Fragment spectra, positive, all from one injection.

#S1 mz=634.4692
ms2 = [(79.0546, 26, "C6H7+"), (81.0703, 45, "C6H9+"), (83.0858, 40, "C6H11+"), (91.0545, 21, "C7H7+"), (93.0702, 25, "C7H9+"), (95.0494, 16, "C6H7O+"), (95.0859, 28, "C7H11+"), (97.1012, 8, "C7H13+"), (105.0703, 19, "C8H9+"), (107.0496, 7, "C7H7O+"), (107.0855, 30, "C8H11+"), (109.1016, 21, "C8H13+"), (111.0804, 8, "C7H11O+"), (117.0703, 7, "C9H9+"), (119.0860, 33, "C9H11+"), (121.0648, 7, "C8H9O+"), (121.1014, 27, "C9H13+"), (123.0807, 17, "C8H11O+"), (123.1171, 7, "C9H15+"), (125.0967, 18, "C8H13O+"), (131.0856, 21, "C10H11+"), (133.1015, 39, "C10H13+"), (135.0808, 10, "C9H11O+"), (135.1172, 17, "C10H15+"), (137.0963, 6, "C9H13O+"), (145.1014, 29, "C11H13+"), (147.1174, 15, "C11H15+"), (149.0965, 25, "C10H13O+"), (159.1173, 21, "C12H15+"), (163.1123, 37, "C11H15O+"), (165.1275, 8, "C11H17O+"), (173.1327, 10, "C13H17+"), (257.1906, 21, "C18H25O+"), (275.2009, 100, "C18H27O2+"), (307.2259, 33), (447.3456, 9)]
What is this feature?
Tentative composition C37H64NO7+. tR 14.3 min.

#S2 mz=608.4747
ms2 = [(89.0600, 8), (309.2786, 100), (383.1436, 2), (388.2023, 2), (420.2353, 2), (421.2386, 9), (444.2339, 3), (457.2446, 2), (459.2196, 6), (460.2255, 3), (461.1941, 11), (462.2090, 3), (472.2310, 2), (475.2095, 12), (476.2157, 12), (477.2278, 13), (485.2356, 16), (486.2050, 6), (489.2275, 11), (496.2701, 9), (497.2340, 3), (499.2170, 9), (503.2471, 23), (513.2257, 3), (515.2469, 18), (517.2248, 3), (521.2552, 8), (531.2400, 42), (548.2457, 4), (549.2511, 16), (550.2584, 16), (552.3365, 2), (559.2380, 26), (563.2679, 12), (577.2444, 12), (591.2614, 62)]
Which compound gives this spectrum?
Tentative composition C32H66NO9+. A better scan would help confirm this. Much of the strong signal is not assigned to this ion. tR 14.5 min.

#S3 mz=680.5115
ms2 = [(79.0545, 14, "C6H7+"), (81.0702, 23, "C6H9+"), (83.0858, 22, "C6H11+"), (91.0544, 15, "C7H7+"), (93.0701, 23, "C7H9+"), (95.0493, 15, "C6H7O+"), (95.0858, 15, "C7H11+"), (97.0650, 11, "C6H9O+"), (97.1015, 8, "C7H13+"), (105.0700, 18, "C8H9+"), (107.0495, 7, "C7H7O+"), (107.0858, 19, "C8H11+"), (109.1014, 11, "C8H13+"), (111.0807, 7, "C7H11O+"), (117.0700, 9, "C9H9+"), (119.0858, 20, "C9H11+"), (121.1013, 18, "C9H13+"), (123.0804, 6, "C8H11O+"), (125.0962, 9, "C8H13O+"), (131.0857, 15, "C10H11+"), (133.1015, 21, "C10H13+"), (135.1169, 7, "C10H15+"), (145.1014, 21, "C11H13+"), (147.1171, 13, "C11H15+"), (149.0966, 19, "C10H13O+"), (159.1171, 14, "C12H15+"), (161.1327, 6, "C12H17+"), (163.1120, 23, "C11H15O+"), (171.1172, 6, "C13H15+"), (173.1320, 7, "C13H17+"), (239.1798, 15, "C18H23+"), (251.1642, 7, "C15H23O3+"), (257.1907, 15, "C18H25O+"), (275.2007, 100, "C18H27O2+"), (321.2427, 39, "C20H33O3+"), (447.3494, 8)]
Annotation?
Tentative composition C39H70NO8+. Another ion of the same compound would help confirm this. tR 14.1 min.

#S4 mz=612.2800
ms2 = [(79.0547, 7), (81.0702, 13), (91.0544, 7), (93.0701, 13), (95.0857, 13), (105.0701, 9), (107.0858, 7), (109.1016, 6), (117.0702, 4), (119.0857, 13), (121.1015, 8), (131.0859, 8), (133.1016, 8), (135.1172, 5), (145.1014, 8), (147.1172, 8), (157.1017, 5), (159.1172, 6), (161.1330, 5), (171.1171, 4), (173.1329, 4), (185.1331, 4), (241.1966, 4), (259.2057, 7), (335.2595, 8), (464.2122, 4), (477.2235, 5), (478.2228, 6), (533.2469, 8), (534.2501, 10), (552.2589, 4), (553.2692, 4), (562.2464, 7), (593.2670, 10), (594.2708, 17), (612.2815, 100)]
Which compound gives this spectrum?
Formula candidates: C33H42NO10+ 0.67. Under C33H42NO10+: assigned ions: 594.2708 C33H40NO9+, 562.2464 C32H36NO8+, 552.2589 C31H38NO8+, 534.2501 C31H36NO7+, 478.2228 C28H32NO6+, 335.2595 C21H35O3+, 259.2057 C18H27O+, 185.1331 C14H17+, 173.1329 C13H17+, 171.1171 C13H15+, 161.1330 C12H17+, 159.1172 C12H15+, 157.1017 C12H13+, 147.1172 C11H15+, 145.1014 C11H13+, 135.1172 C10H15+, 133.1016 C10H13+, 131.0859 C10H11+, 121.1015 C9H13+, 119.0857 C9H11+, 117.0702 C9H9+, 109.1016 C8H13+, 107.0858 C8H11+, 105.0701 C8H9+, 95.0857 C7H11+, 93.0701 C7H9+, 91.0544 C7H7+, 81.0702 C6H9+, 79.0547 C6H7+. Losses from the precursor: H2O to 594.2708, C2H4O2 to 552.2589. tR 14.4 min.

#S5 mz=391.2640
ms2 = [(83.0859, 8, "C6H11+"), (91.0545, 5, "C7H7+"), (93.0702, 18, "C7H9+"), (93.8919, 4), (95.0494, 10, "C6H7O+"), (95.0859, 8, "C7H11+"), (105.0704, 19, "C8H9+"), (107.0857, 9, "C8H11+"), (109.1011, 7, "C8H13+"), (117.9192, 4), (119.0858, 10, "C9H11+"), (121.1015, 7, "C9H13+"), (131.0855, 7, "C10H11+"), (133.1014, 6, "C10H13+"), (135.0817, 5), (143.0859, 7, "C11H11+"), (145.1014, 9, "C11H13+"), (157.1015, 18, "C12H13+"), (159.1173, 8, "C12H15+"), (173.0960, 5, "C12H13O+"), (191.1430, 6, "C13H19O+"), (205.1592, 10, "C14H21O+ (C13H14O lost)"), (209.1330, 5, "C16H17+ (C11H18O2 lost)"), (309.1245, 6), (326.2133, 5), (377.2018, 5), (391.2638, 100, "C27H35O2+ precursor")]
What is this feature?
Tentative composition C27H35O2+. tR 14.5 min.

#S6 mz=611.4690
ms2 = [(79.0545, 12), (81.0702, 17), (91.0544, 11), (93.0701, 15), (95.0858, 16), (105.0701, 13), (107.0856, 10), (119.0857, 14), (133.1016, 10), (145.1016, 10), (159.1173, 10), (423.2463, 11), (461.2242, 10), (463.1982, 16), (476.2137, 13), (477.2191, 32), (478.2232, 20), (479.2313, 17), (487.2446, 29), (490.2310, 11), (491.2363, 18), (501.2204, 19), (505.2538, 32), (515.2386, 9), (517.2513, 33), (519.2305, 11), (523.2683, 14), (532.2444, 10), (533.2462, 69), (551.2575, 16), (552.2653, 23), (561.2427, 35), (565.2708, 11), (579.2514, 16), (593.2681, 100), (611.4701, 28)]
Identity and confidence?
The ion is C39H63O5+. A better scan would help confirm this. tR 14.4 min.

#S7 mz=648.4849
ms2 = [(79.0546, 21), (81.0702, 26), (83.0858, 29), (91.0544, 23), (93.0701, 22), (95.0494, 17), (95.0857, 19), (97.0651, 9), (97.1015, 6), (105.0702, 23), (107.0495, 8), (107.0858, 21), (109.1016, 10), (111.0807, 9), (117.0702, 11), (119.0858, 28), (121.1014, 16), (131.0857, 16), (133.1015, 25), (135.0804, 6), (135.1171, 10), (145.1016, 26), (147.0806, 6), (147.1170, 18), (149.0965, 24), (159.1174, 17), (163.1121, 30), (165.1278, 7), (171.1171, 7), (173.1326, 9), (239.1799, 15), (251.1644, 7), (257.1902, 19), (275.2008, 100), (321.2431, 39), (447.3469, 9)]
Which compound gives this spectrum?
Formula candidates: C38H66NO7+ 0.74. Under C38H66NO7+: fragments: 447.3469 C28H47O4+, 321.2431 C20H33O3+, 275.2008 C18H27O2+, 257.1902 C18H25O+, 251.1644 C15H23O3+, 239.1799 C18H23+, 173.1326 C13H17+, 171.1171 C13H15+, 165.1278 C11H17O+, 163.1121 C11H15O+, 159.1174 C12H15+, 149.0965 C10H13O+, 147.1170 C11H15+, 147.0806 C10H11O+, 145.1016 C11H13+, 135.1171 C10H15+, 135.0804 C9H11O+, 133.1015 C10H13+, 131.0857 C10H11+, 121.1014 C9H13+, 119.0858 C9H11+, 117.0702 C9H9+, 111.0807 C7H11O+, 109.1016 C8H13+, 107.0858 C8H11+, 107.0495 C7H7O+, 105.0702 C8H9+, 97.1015 C7H13+, 97.0651 C6H9O+, 95.0857 C7H11+, 95.0494 C6H7O+, 93.0701 C7H9+, 91.0544 C7H7+, 83.0858 C6H11+, 81.0702 C6H9+, 79.0546 C6H7+. tR 14.4 min.

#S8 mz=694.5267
ms2 = [(71.0496, 9, "C4H7O+"), (79.0545, 50, "C6H7+"), (81.0702, 80, "C6H9+"), (83.0858, 21, "C6H11+"), (91.0544, 34, "C7H7+"), (93.0701, 70, "C7H9+"), (95.0494, 12, "C6H7O+"), (95.0857, 48, "C7H11+"), (97.0650, 14, "C6H9O+"), (97.1013, 12, "C7H13+"), (105.0700, 28, "C8H9+"), (107.0857, 48, "C8H11+"), (109.1014, 44, "C8H13+"), (117.0698, 13, "C9H9+"), (119.0857, 25, "C9H11+"), (121.1014, 35, "C9H13+"), (125.0964, 12, "C8H13O+"), (131.0857, 27, "C10H11+"), (133.1014, 31, "C10H13+"), (135.1170, 21, "C10H15+"), (145.1014, 21, "C11H13+"), (147.1170, 17, "C11H15+"), (149.0964, 13, "C10H13O+"), (149.1326, 13, "C11H17+"), (159.1174, 19, "C12H15+"), (163.1123, 13, "C11H15O+"), (173.1176, 10, "C9H17O3+"), (173.1329, 10, "C13H17+"), (227.1287, 10, "C12H19O4+"), (229.1435, 24, "C12H21O4+"), (275.2007, 43, "C18H27O2+"), (321.2434, 11, "C20H33O3+"), (335.2586, 38, "C21H35O3+"), (447.3485, 15, "C28H47O4+"), (489.3590, 16, "C30H49O5+"), (529.3896, 100)]
Best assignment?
Tentative composition C40H72NO8+. Likely class: Sphingolipids. A better scan would help confirm this. tR 14.3 min.

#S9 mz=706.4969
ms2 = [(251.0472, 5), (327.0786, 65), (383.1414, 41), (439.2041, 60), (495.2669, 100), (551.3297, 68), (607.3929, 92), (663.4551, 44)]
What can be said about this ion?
Formula candidates: C44H69NO4P+ 0.12. tR 14.5 min.

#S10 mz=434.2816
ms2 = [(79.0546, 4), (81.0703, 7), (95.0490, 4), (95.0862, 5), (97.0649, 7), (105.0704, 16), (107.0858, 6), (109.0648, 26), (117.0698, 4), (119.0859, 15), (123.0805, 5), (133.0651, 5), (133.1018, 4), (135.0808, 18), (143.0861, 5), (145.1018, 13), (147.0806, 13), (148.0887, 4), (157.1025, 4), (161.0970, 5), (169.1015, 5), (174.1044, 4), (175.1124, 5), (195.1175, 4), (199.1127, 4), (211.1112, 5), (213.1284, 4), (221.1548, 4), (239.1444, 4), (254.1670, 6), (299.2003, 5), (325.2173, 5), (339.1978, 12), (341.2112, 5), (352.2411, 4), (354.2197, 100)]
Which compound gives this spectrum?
Formula candidates: C26H41ClNO2+ 0.12. Small ions: 169.1015 C13H13+, 145.1018 C11H13+, 135.0808 C9H11O+, 119.0859 C9H11+, 109.0648 C7H9O+, 107.0858 C8H11+, 105.0704 C8H9+, 97.0649 C6H9O+, 81.0703 C6H9+. tR 14.4 min.

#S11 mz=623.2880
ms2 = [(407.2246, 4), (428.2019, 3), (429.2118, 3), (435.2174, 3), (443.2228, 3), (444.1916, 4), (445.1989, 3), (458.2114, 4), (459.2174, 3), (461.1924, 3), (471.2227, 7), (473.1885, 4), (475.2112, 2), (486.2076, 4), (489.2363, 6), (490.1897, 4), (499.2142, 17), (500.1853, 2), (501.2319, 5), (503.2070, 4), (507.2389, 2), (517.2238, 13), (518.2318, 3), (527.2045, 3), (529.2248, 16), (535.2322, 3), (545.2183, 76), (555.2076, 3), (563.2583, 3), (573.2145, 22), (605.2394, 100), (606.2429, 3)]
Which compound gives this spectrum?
Tentative composition C36H39N4O6+. A better scan would help confirm this. tR 14.3 min.

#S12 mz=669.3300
ms2 = [(75.0446, 4, "C3H7O2+"), (79.0546, 1, "C6H7+"), (81.0704, 1, "C6H9+"), (93.0699, 1, "C7H9+"), (95.0860, 1, "C7H11+"), (253.9411, 1), (317.2081, 1, "C15H29N2O5+"), (333.2043, 3, "C18H27N3O3+•"), (334.2077, 3), (335.2159, 1), (433.2041, 1), (435.2193, 4, "C28H27N4O+"), (461.1982, 8), (462.2060, 3, "C31H28NO3+"), (463.2146, 1, "C29H27N4O2+"), (507.2382, 1), (509.2550, 1), (521.2561, 2), (533.2183, 1, "C29H31N3O7+•"), (549.2532, 7, "C35H35NO5+•"), (563.2645, 1, "C34H35N4O4+ (C4H10O3 lost)"), (608.2648, 4, "C37H38NO7+ (CH7N3 lost)"), (609.3096, 12), (623.2870, 2, "C36H39N4O6+ (C2H6O lost)"), (637.3051, 3, "C37H41N4O6+ (CH4O lost)"), (669.3292, 100, "C38H45N4O7+ precursor")]
Best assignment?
C38H45N4O7+; most likely C38H44N4O7 as [M+H]+. No structure assigned. A better scan would help confirm this. tR 14.5 min.
Chance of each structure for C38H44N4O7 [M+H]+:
- CCc1c(C)c2[nH]c1=Cc1[nH]c3c(c1C)C(=O)C(C)(C(=O)OC)C3=C1NC(=Cc3[nH]c(c(CC(=O)OC)c3C)C=2)C(C)C1CCC(=O)OC: 0.16
- other: 0.84

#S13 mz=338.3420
ms2 = [(71.0860, 28, "C5H11+"), (72.0812, 7, "C4H10N+"), (79.0546, 12, "C6H7+"), (81.0702, 44, "C6H9+"), (83.0858, 74, "C6H11+"), (85.1014, 18, "C6H13+"), (86.0603, 11, "C4H8NO+"), (93.0700, 19, "C7H9+"), (95.0857, 44, "C7H11+"), (97.0650, 19, "C6H9O+"), (97.1014, 62, "C7H13+"), (100.0759, 23, "C5H10NO+"), (107.0856, 19, "C8H11+"), (109.1014, 28, "C8H13+"), (111.0806, 20, "C7H11O+"), (111.1170, 27, "C8H15+"), (114.0915, 20, "C6H12NO+"), (121.1014, 27, "C9H13+"), (123.1171, 12, "C9H15+"), (125.0963, 14, "C8H13O+"), (125.1323, 7, "C9H17+"), (128.1071, 10, "C7H14NO+"), (135.1171, 30, "C10H15+"), (137.1328, 6, "C10H17+"), (139.1122, 8, "C9H15O+ (C13H29N lost)"), (142.1229, 8, "C8H16NO+ (C14H28 lost)"), (149.1328, 21, "C11H17+ (C11H27NO lost)"), (153.1280, 5, "C10H17O+ (C12H27N lost)"), (156.1386, 6, "C9H18NO+ (C13H26 lost)"), (163.1484, 11, "C12H19+ (C10H25NO lost)"), (177.1641, 6, "C13H21+ (C9H23NO lost)"), (184.1696, 5, "C11H22NO+ (C11H22 lost)"), (205.1956, 5), (303.3049, 33, "C22H39+ (H2O + NH3 lost)"), (321.3156, 35, "C22H41O+ (NH3 lost)"), (338.3421, 100, "C22H44NO+ precursor")]
Annotation?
C22H44NO+; most likely C22H43NO as [M+H]+. No structure assigned. Likely class: Fatty Acyls. tR 14.3 min.

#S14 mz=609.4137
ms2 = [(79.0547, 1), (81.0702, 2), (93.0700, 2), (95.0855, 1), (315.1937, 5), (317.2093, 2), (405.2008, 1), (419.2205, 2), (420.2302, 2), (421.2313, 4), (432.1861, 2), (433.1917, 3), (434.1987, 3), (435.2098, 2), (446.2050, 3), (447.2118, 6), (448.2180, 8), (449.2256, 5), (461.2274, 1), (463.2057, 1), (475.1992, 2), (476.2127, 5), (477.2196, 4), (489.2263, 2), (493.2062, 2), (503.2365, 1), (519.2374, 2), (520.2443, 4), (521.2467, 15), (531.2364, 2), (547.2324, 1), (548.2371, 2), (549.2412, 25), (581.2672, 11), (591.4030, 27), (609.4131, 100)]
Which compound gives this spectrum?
C36H58NaO6+; most likely C36H58O6 as [M+Na]+. No structure assigned. tR 14.1 min.

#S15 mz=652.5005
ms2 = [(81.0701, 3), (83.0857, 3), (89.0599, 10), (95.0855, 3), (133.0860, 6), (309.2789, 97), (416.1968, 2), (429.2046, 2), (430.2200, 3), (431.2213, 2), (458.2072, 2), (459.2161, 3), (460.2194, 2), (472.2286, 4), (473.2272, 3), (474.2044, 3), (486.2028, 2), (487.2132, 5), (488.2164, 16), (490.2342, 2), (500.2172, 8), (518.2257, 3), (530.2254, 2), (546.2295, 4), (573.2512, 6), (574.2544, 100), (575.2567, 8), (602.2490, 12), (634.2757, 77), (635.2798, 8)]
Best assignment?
The ion is C34H70NO10+. A better scan would help confirm this. Much of the strong signal is not assigned to this ion. tR 14.5 min.

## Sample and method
Source given for the study: Solanum lycopersicum
MS platform: Q Exactive
Preparation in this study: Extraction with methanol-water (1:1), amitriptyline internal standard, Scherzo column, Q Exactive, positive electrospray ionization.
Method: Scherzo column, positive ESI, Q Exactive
Extract: methanol-water (1:1)
Study: Tomato Endophyte Positive Mode
Accession: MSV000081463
